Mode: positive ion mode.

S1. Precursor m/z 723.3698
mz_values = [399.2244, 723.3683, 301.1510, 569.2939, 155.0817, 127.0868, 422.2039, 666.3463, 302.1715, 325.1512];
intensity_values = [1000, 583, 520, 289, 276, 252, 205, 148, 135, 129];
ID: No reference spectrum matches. No confident formula. Fragments with one fitting formula: 155.0817 C7H11N2O2+, 127.0868 C6H11N2O+. It comes off at 141 s.

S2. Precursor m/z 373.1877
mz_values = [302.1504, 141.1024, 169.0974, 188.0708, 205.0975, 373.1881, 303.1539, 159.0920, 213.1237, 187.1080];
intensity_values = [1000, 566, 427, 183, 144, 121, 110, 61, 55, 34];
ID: Tentatively CC(N)C(=O)N1CCCC1C(=O)NC(Cc1c[nH]c2ccccc12)C(=O)O or a related isomer (C19H24N4O4, [M+H]+). Class: Carboxylic acids and derivatives. It comes off at 145 s.
Annotated peaks: 141.1024 C7H13N2O+; 159.0920 C10H11N2+; 169.0974 C8H13N2O2+; 188.0708 C11H10NO2+; 205.0975 C11H13N2O2+; 213.1237 C10H17N2O3+; 302.1504 C16H20N3O3+ (loss of C3H5NO); 373.1881 C19H25N4O4+ precursor
Candidates for C19H24N4O4 [M+H]+, with the chance of each: CC(N)C(=O)N1CCCC1C(=O)NC(Cc1c[nH]c2ccccc12)C(=O)O: 37%; not listed: 63%

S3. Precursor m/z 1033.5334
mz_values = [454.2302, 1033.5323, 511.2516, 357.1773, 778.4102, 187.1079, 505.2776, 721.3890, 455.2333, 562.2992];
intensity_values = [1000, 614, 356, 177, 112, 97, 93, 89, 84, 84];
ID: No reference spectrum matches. No confident formula. It comes off at 143 s.

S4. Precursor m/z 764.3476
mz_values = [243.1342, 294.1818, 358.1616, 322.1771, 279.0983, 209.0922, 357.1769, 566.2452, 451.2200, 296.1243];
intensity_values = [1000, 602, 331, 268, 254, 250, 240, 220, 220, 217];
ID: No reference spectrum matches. No confident formula. It comes off at 141 s.

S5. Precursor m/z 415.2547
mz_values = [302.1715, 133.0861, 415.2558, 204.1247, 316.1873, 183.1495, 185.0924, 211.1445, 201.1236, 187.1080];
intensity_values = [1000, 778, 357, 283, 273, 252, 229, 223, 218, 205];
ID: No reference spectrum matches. Ranked ion formulas (unconfirmed): C19H35N4O6+, score 0.30. Fragments with one fitting formula: 133.0861 C6H13O3+. It comes off at 145 s.

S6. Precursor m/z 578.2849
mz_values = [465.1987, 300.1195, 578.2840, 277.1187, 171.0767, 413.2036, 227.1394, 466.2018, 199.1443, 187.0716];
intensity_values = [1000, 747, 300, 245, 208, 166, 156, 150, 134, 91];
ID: Ion formula probably C27H40N5O9+. It comes off at 147 s.
Annotated peaks: 171.0767 C7H11N2O3+; 187.0716 C7H11N2O4+; 199.1443 C10H19N2O2+; 227.1394 C11H19N2O3+; 277.1187 C14H17N2O4+; 300.1195 C12H18N3O6+; 413.2036 C18H29N4O7+; 465.1987 C21H29N4O8+; 578.2840 C27H40N5O9+ precursor

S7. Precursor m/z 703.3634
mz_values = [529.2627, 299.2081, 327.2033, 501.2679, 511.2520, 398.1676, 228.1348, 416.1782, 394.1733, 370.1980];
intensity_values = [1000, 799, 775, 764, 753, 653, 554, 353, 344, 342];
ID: Ion formula probably C29H51N8O12+. It comes off at 149 s.
Annotated peaks: 228.1348 C10H18N3O3+; 299.2081 C14H27N4O3+; 394.1733 C17H24N5O6+

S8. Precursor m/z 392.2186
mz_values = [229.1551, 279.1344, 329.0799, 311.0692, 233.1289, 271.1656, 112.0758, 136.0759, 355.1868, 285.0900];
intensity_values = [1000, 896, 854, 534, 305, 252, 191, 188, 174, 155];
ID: Tentatively Tyr-Pro-Ile, CCC(C)C(NC(=O)C1CCCN1C(=O)C(N)Cc1ccc(O)cc1)C(=O)O or a related isomer (C20H29N3O5, [M+H]+). It comes off at 143 s.
Annotated peaks: 112.0758 C6H10NO+; 136.0759 C8H10NO+; 229.1551 C11H21N2O3+; 233.1289 C13H17N2O2+; 271.1656 C13H23N2O4+; 279.1344 C14H19N2O4+

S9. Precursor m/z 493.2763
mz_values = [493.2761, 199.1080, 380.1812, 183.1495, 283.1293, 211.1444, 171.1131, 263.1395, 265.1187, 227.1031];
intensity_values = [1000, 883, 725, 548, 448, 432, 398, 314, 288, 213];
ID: C23H37N6O6+; most likely C23H36N6O6 as [M+H]+. No structure assigned. A better scan would help confirm this. It comes off at 142 s.
Annotated peaks: 171.1131 C8H15N2O2+; 183.1495 C10H19N2O+; 199.1080 C9H15N2O3+; 211.1444 C11H19N2O2+; 227.1031 C10H15N2O4+; 263.1395 C14H19N2O3+; 265.1187 C13H17N2O4+; 283.1293 C13H19N2O5+; 380.1812 C18H26N3O6+; 493.2761 C23H37N6O6+ precursor

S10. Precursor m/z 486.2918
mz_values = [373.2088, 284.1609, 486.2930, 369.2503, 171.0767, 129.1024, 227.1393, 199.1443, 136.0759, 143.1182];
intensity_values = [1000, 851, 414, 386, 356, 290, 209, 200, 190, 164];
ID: C22H40N5O7+; most likely C22H39N5O7 as [M+H]+. No structure assigned. It comes off at 148 s.
Annotated peaks: 136.0759 C8H10NO+; 143.1182 C7H15N2O+; 171.0767 C7H11N2O3+; 199.1443 C10H19N2O2+; 227.1393 C11H19N2O3+; 284.1609 C13H22N3O4+; 369.2503 C18H33N4O4+; 373.2088 C16H29N4O6+; 486.2930 C22H40N5O7+ precursor

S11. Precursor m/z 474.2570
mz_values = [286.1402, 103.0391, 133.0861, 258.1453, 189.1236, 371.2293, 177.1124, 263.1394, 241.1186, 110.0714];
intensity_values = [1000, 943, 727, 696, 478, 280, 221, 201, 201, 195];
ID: C20H36N5O8+; most likely C20H35N5O8 as [M+H]+. No structure assigned. It comes off at 149 s.
Annotated peaks: 103.0391 C4H7O3+; 110.0714 C5H8N3+; 133.0861 C6H13O3+; 177.1124 C8H17O4+; 189.1236 C8H17N2O3+; 241.1186 C11H17N2O4+; 258.1453 C11H20N3O4+; 263.1394 C14H19N2O3+; 286.1402 C12H20N3O5+; 371.2293 C17H31N4O5+

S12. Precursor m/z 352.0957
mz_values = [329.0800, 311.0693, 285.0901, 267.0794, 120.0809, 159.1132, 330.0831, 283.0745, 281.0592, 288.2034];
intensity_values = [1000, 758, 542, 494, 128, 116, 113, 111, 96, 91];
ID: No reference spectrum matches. No confident formula. It comes off at 149 s.

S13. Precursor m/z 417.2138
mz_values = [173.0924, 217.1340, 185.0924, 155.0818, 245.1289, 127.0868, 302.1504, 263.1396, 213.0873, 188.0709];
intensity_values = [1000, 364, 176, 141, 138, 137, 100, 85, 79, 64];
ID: Tentatively O=C(O)CNC(=O)C1CCCN1C(=O)C(Cc1ccccc1)NC(=O)C1CCCN1 or a related isomer (C21H28N4O5, [M+H]+). It comes off at 144 s.
Annotated peaks: 127.0868 C6H11N2O+; 155.0818 C7H11N2O2+; 173.0924 C7H13N2O3+; 185.0924 C8H13N2O3+; 188.0709 C11H10NO2+; 213.0873 C9H13N2O4+; 217.1340 C13H17N2O+; 245.1289 C14H17N2O2+; 263.1396 C14H19N2O3+; 302.1504 C16H20N3O3+
Candidates for C21H28N4O5 [M+H]+, with the chance of each: O=C(O)CNC(=O)C1CCCN1C(=O)C(Cc1ccccc1)NC(=O)C1CCCN1: 51%; not listed: 49%

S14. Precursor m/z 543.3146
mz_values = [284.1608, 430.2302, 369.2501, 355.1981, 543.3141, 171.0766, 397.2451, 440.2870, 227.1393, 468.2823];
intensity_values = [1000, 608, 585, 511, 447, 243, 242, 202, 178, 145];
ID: C24H43N6O8+; most likely C24H42N6O8 as [M+H]+. No structure assigned. It comes off at 142 s.
Annotated peaks: 171.0766 C7H11N2O3+; 227.1393 C11H19N2O3+; 284.1608 C13H22N3O4+; 355.1981 C16H27N4O5+; 397.2451 C19H33N4O5+; 430.2302 C18H32N5O7+; 440.2870 C21H38N5O5+; 468.2823 C22H38N5O6+ (loss of C2H5NO2); 543.3141 C24H43N6O8+ precursor

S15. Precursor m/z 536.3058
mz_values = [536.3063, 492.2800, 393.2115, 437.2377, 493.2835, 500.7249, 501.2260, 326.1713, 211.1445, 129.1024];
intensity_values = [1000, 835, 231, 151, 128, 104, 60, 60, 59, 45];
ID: Ion formula probably C24H43N5NaO7+. It comes off at 143 s.
Annotated peaks: 211.1445 C11H19N2O2+; 326.1713 C15H24N3O5+; 393.2115 C17H30N4NaO5+; 437.2377 C19H34N4NaO6+ (loss of C5H9NO); 492.2800 C22H39N5NaO6+ (loss of C2H4O); 536.3063 C24H43N5NaO7+ precursor

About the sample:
Source: Pseudomonas sp. OV286
MS platform: Q Exactive
Preparation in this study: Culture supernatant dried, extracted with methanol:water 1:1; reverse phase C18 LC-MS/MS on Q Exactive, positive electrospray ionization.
Material: culture supernatant
Strain: Pseudomonas sp. OV286
Extract: methanol-water (1:1)
Method: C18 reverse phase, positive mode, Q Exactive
Medium: R2A
Dataset: Populus trees 153 microbial isolates
Repository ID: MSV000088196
